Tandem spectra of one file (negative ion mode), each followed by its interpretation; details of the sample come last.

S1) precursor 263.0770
- 59.014 : 100 = C2H3O2-
Best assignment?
Likely formula C10H16O8 ([M-H]-, ion C10H15O8-). Confidence 0.81. Energy setting: 27.5.

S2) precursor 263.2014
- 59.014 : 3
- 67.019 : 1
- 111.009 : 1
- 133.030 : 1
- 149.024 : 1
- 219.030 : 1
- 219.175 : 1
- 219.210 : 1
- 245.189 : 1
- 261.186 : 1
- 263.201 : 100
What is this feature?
Ion formula C17H27O2-; adduct and structure open. Energy setting: 27.5.

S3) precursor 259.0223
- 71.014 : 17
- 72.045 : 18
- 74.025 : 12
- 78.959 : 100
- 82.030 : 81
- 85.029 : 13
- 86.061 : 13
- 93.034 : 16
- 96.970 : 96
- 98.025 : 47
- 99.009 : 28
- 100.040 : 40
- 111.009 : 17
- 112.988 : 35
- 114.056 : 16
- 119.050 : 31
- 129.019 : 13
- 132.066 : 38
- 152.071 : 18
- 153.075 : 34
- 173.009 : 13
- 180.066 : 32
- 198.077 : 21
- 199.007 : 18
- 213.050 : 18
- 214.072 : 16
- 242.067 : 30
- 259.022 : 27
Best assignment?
Likely formula C6H13O9P ([M-H]-, ion C6H12O9P-). Some main peaks are unassigned, so the spectrum may be mixed. Energy setting: 27.5.

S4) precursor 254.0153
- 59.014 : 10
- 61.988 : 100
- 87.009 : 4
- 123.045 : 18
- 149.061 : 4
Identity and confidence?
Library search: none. No formula scored well. Energy setting: 27.5.

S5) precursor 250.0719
- 71.014 : 7 = C3H3O2-
- 88.040 : 84 = C3H6NO2-
- 114.020 : 5 = C4H4NO3-
- 115.004 : 15 = C4H3O4- from *C(CC(=O)O)C(=O)O
- 132.030 : 100 = C4H6NO4- from *NC(CC(=O)O)C(=O)O
- 135.045 : 5 = C8H7O2-
- 250.072 : 26 = precursor
Annotation?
Likely Phenylacetylaspartic acid, O=C(O)CC(NC(=O)Cc1ccccc1)C(=O)O (C12H13NO5, [M-H]-). Class: Carboxylic acids and derivatives. Confidence 0.85. Energy setting: 27.5.
Candidates for C12H13NO5 [M-H]-, with the chance of each: Phenylacetylaspartic acid, O=C(O)CC(NC(=O)Cc1ccccc1)C(=O)O (0.85) | something else (0.15)

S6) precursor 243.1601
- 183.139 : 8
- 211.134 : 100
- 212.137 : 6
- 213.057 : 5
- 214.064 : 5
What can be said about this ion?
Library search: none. Tentative formulas, best first: C13H23O4- (score 0.87, explains 48%). If C13H23O4-: fragments: 211.134 C12H19O3-, 183.139 C11H19O2-. Precursor loses CH4O to 211.134. Energy setting: 27.5.

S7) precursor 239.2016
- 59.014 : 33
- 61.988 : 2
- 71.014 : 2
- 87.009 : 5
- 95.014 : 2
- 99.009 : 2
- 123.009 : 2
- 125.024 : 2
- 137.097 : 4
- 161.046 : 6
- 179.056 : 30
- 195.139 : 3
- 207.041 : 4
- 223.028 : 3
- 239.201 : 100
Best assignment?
Likely formula C15H28O2 ([M-H]-, ion C15H27O2-). Energy setting: 27.5.

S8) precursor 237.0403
- 71.014 : 19 = C3H3O2-
- 115.004 : 9 = C4H3O4-
- 121.030 : 100 = C7H5O2-
Annotation?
Tentatively 2-(benzoyloxy)butanedioic acid, O=C(O)CC(OC(=O)c1ccccc1)C(=O)O (C11H10O6, [M-H]-). Class: Benzene and substituted derivatives. Confidence 0.70. Energy setting: 27.5.
Candidates for C11H10O6 [M-H]-, with the chance of each: 2-(benzoyloxy)butanedioic acid, O=C(O)CC(OC(=O)c1ccccc1)C(=O)O (0.70) | something else (0.30)

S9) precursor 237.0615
- 87.009 : 100 = C3H3O3-
- 129.019 : 14 = C5H5O4-
- 237.061 : 9 = precursor
What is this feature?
Tentatively O=C(O)C(=O)CC(O)C(O)C(O)C(O)CO (C8H14O8, [M-H]-). Confidence 0.52. Energy setting: 27.5.
Candidates for C8H14O8 [M-H]-, with the chance of each: O=C(O)C(=O)CC(O)C(O)C(O)C(O)CO (0.52) | 3-Deoxy-manno-oct-2-ulosonic acid, O=C(O)C1(O)CC(O)C(O)C(C(O)CO)O1 (0.26) | something else (0.22)

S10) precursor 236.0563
- 71.014 : 14 = C3H3O2-
- 85.029 : 5 = C4H5O2-
- 115.004 : 29 = C4H3O4- from *C(CC(=O)O)C(=O)O
- 120.045 : 100 = C7H6NO- from *NC(=O)c1ccccc1
- 121.030 : 27 = C7H5O2-
- 148.077 : 12 = C9H10NO- loss of C2O4
- 149.061 : 25 = C9H9O2- loss of C2HNO3
- 174.056 : 15 = C10H8NO2- loss of CH2O3
- 192.066 : 36 = C10H10NO3- loss of CO2
- 193.050 : 8 = C10H9O4- loss of HNCO
- 218.046 : 5 = C11H8NO4- loss of H2O
- 236.056 : 60 = precursor
Best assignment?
Likely Benzoyl-aspartic acid, O=C(O)CC(NC(=O)c1ccccc1)C(=O)O (C11H11NO5, [M-H]-). Class: Carboxylic acids and derivatives. Confidence 0.74. Energy setting: 27.5.
Candidates for C11H11NO5 [M-H]-, with the chance of each: Benzoyl-aspartic acid, O=C(O)CC(NC(=O)c1ccccc1)C(=O)O (0.74) | something else (0.26)

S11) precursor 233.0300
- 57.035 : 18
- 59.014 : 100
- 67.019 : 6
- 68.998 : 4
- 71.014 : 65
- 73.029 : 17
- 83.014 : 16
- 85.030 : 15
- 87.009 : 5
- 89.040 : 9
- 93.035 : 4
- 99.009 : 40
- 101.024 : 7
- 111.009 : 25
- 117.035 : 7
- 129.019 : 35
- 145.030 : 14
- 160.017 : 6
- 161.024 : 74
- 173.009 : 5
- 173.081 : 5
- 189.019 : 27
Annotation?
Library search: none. No formula scored well. Fragments with one fitting formula: 111.009 C5H3O3-, 101.024 C4H5O3-, 99.009 C4H3O3-, 85.030 C4H5O2-, 83.014 C4H3O2-, 73.029 C3H5O2-, 71.014 C3H3O2-, 67.019 C4H3O-, 59.014 C2H3O2-, 57.035 C3H5O-. Energy setting: 27.5.

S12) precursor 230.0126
- 73.012 : 6 = C3H5S-
- 82.030 : 7 = C4H4NO-
- 87.009 : 4 = C3H3O3-
- 96.045 : 33 = C5H6NO-
- 98.991 : 5 = C4H3OS-
- 108.046 : 29 = C6H6NO-
- 114.002 : 93 = C4H4NOS-
- 130.087 : 5
- 142.033 : 100 = C6H8NOS- loss of C2O4
- 151.040 : 4 = C8H7O3- loss of HNO2S
- 186.023 : 44 = C7H8NO3S- loss of CO2
- 230.012 : 98 = precursor
Identity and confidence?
Tentatively O=C(O)C1CSC2(C(=O)O)CCC(=O)N12 (C8H9NO5S, [M-H]-). Class: Carboxylic acids and derivatives. Confidence 0.54. Energy setting: 27.5.
Candidates for C8H9NO5S [M-H]-, with the chance of each: O=C(O)C1CSC2(C(=O)O)CCC(=O)N12 (0.54) | something else (0.46)

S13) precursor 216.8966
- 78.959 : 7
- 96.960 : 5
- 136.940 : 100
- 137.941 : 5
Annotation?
Likely inorganic or metal-containing ion. Confidence 0.80. Energy setting: 27.5.

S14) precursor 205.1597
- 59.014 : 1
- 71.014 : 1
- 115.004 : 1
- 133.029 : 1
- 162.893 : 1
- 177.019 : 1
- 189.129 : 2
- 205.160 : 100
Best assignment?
Likely formula C14H22O ([M-H]-, ion C14H21O-). Energy setting: 27.5.

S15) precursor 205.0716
- 59.014 : 46 = C2H3O2-
- 71.014 : 23 = C3H3O2-
- 72.993 : 18 = C2HO3-
- 73.029 : 8 = C3H5O2-
- 75.009 : 8 = C2H3O3-
- 81.035 : 8 = C5H5O-
- 83.050 : 22 = C5H7O-
- 85.030 : 10 = C4H5O2-
- 87.009 : 21 = C3H3O3-
- 89.040 : 17 = C7H5-
- 97.066 : 13 = C6H9O-
- 99.009 : 12 = C4H3O3-
- 99.045 : 7 = C5H7O2-
- 101.024 : 33 = C4H5O3-
- 105.034 : 23 = C7H5O-
- 111.009 : 37 = C5H3O3- loss of C3H10O3
- 115.004 : 18 = C4H3O4- loss of C4H10O2
- 125.024 : 14 = C6H5O3- loss of C2H8O3
- 125.061 : 18 = C7H9O2- loss of CH4O4
- 127.040 : 16 = C6H7O3- loss of C2H6O3
- 133.030 : 50 = C8H5O2- loss of H8O4
- 143.071 : 34 = C7H11O3- loss of CH2O3
- 145.051 : 38 = C6H9O4- loss of C2H4O2
- 149.024 : 7
- 161.024 : 13
- 177.019 : 100
- 187.061 : 15 = C8H11O5- loss of H2O
- 205.071 : 38 = precursor
What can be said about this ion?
Ion formula C8H13O6-; adduct and structure open. Confidence 1.00. Energy setting: 27.5.

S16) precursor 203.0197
- 69.035 : 48 = C4H5O-
- 71.014 : 36 = C3H3O2-
- 72.993 : 10 = C2HO3-
- 75.009 : 4 = C2H3O3-
- 79.019 : 14 = C5H3O-
- 85.029 : 7 = C4H5O2-
- 87.009 : 10 = C3H3O3-
- 95.014 : 7 = C5H3O2-
- 97.029 : 82 = C5H5O2-
- 115.004 : 7 = C4H3O4- loss of C3H4O3
- 129.020 : 5 = C5H5O4- loss of C2H2O3
- 141.019 : 19 = C6H5O4- loss of CH2O3
- 203.020 : 100 = precursor
Best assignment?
Tentatively Daucic acid, O=C(O)C1=CC(O)C(O)C(C(=O)O)O1 (C7H8O7, [M-H]-). Confidence 0.62. Energy setting: 27.5.
Candidates for C7H8O7 [M-H]-, with the chance of each: Daucic acid, O=C(O)C1=CC(O)C(O)C(C(=O)O)O1 (0.62) | O=C(O)CC(O)C1OC(=O)C(O)=C1O (0.04) | something else (0.34)

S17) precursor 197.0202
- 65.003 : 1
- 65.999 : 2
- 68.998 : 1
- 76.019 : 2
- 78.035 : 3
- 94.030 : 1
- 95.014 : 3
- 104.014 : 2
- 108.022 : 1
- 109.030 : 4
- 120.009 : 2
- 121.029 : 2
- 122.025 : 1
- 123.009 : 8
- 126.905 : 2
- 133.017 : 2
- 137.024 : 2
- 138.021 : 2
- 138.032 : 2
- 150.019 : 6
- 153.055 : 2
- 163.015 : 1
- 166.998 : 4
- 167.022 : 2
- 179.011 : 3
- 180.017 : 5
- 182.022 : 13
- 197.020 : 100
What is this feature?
Ion formula C7H5N2O5-; adduct and structure open. Energy setting: 27.5.

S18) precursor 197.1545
- 83.050 : 10 = C5H7O-
- 95.050 : 4 = C6H7O-
- 97.066 : 26 = C6H9O-
- 111.082 : 20 = C7H11O- loss of C5H10O
- 123.009 : 4
- 163.113 : 7 = C11H15O- loss of CH6O
- 165.128 : 100 = C11H17O- loss of CH4O
- 182.022 : 6
Best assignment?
Likely the lipid FA 11:1 methyl ester (C12H22O2, [M-H]-). Confidence 0.70. Energy setting: 27.5.

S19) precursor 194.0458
- 59.014 : 8 = C2H3O2-
- 68.998 : 12 = C3HO2-
- 71.014 : 7 = C3H3O2-
- 72.017 : 5
- 73.029 : 6 = C3H5O2-
- 74.033 : 4
- 80.051 : 42 = C5H6N-
- 85.029 : 7 = C4H5O2-
- 86.033 : 6
- 87.009 : 5 = C3H3O3-
- 88.012 : 4
- 99.009 : 5 = C4H3O3- loss of C5H5NO
- 100.012 : 5
- 101.025 : 5 = C4H5O3- loss of C5H3NO
- 102.028 : 10
- 104.051 : 7 = C7H6N- loss of C2H2O4
- 108.046 : 8 = C6H6NO- loss of C3H2O3
- 122.061 : 13 = C7H8NO- loss of C2O3
- 132.045 : 100 = C8H6NO- loss of CH2O3
- 135.041 : 7
- 148.049 : 5
- 149.061 : 19
- 150.055 : 80 = C8H8NO2- loss of CO2
- 150.064 : 99
- 162.049 : 19
- 179.031 : 5
- 194.047 : 54 = precursor
Identity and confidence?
Likely formula C9H9NO4 ([M-H]-, ion C9H8NO4-). Confidence 0.89. Energy setting: 27.5.
Candidates for C9H9NO4 [M-H]-, with the chance of each: 3-(2-nitrophenyl)propanoic acid, O=C(O)CCc1ccccc1[N+](=O)[O-] (0.19) | C=NC1=CC(=O)C(O)(C=CC(=O)O)C1 (in silico) (0.03) | something else (0.78)
